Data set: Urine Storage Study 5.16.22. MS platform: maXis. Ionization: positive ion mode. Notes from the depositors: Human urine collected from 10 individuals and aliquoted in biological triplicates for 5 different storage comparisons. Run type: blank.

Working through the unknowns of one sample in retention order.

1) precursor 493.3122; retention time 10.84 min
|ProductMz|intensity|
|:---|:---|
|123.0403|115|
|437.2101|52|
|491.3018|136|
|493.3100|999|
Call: Ion formula probably C26H46NaO7+. This scan alone may not settle the call.

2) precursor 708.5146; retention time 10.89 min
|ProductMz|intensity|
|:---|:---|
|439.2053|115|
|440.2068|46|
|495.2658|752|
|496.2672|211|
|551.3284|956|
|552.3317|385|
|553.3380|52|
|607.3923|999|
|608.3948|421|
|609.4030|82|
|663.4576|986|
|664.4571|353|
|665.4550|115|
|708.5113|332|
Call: Formula candidates: C37H75NO9P+ 0.24. Losses from the precursor: C2H7N to 663.4576.

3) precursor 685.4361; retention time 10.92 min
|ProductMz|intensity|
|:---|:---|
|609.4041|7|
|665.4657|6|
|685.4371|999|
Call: Likely Tris(2,4-di-tert-butylphenyl)phosphate, CC(C)(C)c1ccc(OP(=O)(Oc2ccc(C(C)(C)C)cc2C(C)(C)C)Oc2ccc(C(C)(C)C)cc2C(C)(C)C)c(C(C)(C)C)c1 (C42H63O4P, [M+Na]+). Another ion of the same compound would help confirm this.

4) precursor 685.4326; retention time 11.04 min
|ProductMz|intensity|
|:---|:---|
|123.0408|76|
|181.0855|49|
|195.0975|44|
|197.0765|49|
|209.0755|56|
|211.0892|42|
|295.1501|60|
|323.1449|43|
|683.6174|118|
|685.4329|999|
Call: Ion formula probably C42H63NaO4P+. Another ion of the same compound would help confirm this.

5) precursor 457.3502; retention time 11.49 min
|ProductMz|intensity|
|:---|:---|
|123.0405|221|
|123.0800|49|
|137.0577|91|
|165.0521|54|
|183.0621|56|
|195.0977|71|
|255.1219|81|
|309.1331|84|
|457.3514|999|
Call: Ion formula probably C26H49O6+. This scan alone may not settle the call.

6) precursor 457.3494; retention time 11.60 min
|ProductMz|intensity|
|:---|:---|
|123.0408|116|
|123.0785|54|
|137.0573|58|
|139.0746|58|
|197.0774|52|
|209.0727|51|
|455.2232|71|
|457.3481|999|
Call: Ion formula probably C26H49O6+. This scan alone may not settle the call.

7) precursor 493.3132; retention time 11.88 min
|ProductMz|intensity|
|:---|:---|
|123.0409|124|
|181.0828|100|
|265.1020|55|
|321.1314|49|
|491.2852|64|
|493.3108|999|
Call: Ion formula probably C26H46NaO7+. This scan alone may not settle the call.
Peak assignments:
  m/z 181.0828 C8H14NaO3+
  m/z 321.1314 C15H22NaO6+
  m/z 493.3108 precursor

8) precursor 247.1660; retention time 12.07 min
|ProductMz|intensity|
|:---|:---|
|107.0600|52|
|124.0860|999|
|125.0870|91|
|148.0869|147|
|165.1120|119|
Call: Ion formula probably C12H19N6+.
Peak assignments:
  m/z 107.0600 C6H7N2+
  m/z 124.0860 C6H10N3+
  m/z 148.0869 C8H10N3+
  m/z 165.1120 C8H13N4+

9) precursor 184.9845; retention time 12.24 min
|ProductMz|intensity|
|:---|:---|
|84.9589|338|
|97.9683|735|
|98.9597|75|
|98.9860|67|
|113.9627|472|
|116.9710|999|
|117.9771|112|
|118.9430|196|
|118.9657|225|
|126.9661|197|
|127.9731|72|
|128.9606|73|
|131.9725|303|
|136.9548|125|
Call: Likely inorganic or metal-containing ion.

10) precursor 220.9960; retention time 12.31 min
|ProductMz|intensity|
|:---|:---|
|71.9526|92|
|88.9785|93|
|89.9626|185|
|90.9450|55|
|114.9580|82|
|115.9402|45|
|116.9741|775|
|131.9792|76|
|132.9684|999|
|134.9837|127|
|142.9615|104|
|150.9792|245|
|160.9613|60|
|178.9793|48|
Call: Likely inorganic or metal-containing ion.
